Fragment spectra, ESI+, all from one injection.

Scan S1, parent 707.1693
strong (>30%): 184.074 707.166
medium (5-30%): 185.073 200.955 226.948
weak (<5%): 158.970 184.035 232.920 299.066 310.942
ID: Likely siloxane background ion. A better scan would help confirm this. Estimated probability 0.93. Retention time: 8.6 min.

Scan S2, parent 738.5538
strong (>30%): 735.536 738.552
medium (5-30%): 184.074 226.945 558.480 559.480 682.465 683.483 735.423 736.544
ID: Ion formula probably C41H77N3O6P+. Another ion of the same compound would help confirm this. Retention time: 8.6 min.

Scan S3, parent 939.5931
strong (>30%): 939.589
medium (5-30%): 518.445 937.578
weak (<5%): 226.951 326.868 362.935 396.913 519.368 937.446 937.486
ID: Ion formula probably C51H88O13P+. A better scan would help confirm this. Retention time: 8.6 min.

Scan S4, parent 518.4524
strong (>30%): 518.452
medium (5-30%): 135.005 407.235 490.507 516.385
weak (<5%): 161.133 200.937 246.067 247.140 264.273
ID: The ion is C31H61NNaO3+. Another ion of the same compound would help confirm this. Retention time: 8.7 min.

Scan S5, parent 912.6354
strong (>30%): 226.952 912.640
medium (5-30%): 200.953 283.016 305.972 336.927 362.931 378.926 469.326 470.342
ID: Ion formula probably C48H91NNaO13+. Another ion of the same compound would help confirm this. Retention time: 8.8 min.

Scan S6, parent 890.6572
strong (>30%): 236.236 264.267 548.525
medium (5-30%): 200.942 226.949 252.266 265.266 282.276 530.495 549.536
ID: Probably Hex2Cer 36:1;O2, C48H91NO13, as [M+H]+. Estimated probability 0.76. Retention time: 8.8 min.
Peaks:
m/z 530.495 C35H64NO2+
m/z 282.276 C18H36NO+
m/z 264.267 C18H34N+
m/z 252.266 C17H34N+
m/z 236.236 C16H30N+

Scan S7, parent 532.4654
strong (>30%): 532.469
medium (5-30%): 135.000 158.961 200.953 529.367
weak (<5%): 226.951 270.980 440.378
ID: The ion is C32H63NNaO3+. Another ion of the same compound would help confirm this. Retention time: 8.9 min.

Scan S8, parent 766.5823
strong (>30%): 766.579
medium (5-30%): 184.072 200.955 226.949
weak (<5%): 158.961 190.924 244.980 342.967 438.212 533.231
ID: Ion formula probably C42H81NNaO9+. Another ion of the same compound would help confirm this. Retention time: 9.0 min.

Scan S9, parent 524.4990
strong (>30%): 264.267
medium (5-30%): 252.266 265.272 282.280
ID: Formula candidates: C33H66NO3+ (41% of fragment height). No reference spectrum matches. Retention time: 9.1 min.

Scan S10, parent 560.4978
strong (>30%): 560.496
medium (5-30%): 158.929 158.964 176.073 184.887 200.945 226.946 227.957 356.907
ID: Likely inorganic or metal-containing ion. A better scan would help confirm this. Estimated probability 0.77. Retention time: 9.3 min.

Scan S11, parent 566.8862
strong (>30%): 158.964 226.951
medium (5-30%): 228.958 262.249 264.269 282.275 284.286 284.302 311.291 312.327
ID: Likely inorganic or metal-containing ion. A better scan would help confirm this. Estimated probability 0.78. Retention time: 9.6 min.

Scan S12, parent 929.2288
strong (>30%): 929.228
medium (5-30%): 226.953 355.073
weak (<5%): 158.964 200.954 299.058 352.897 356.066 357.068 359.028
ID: Likely siloxane background ion. A better scan would help confirm this. Estimated probability 0.93. Retention time: 9.7 min.

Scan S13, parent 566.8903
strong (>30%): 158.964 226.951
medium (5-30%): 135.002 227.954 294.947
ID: Likely inorganic or metal-containing ion. Estimated probability 0.80. Retention time: 9.8 min.

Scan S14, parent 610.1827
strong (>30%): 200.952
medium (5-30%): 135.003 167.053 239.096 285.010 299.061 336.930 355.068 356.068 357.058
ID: Likely siloxane background ion. A better scan would help confirm this. Estimated probability 0.93. Retention time: 9.8 min.

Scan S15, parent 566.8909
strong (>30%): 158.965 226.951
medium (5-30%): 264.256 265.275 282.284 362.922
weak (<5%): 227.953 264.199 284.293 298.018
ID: Likely inorganic or metal-containing ion. Estimated probability 0.80. Retention time: 9.8 min.

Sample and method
Source given for the study: animalia
Acquired on: maXis
Preparation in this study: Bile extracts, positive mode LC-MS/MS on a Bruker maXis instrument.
Material: bile
Method: positive mode LC-MS/MS, maXis
Data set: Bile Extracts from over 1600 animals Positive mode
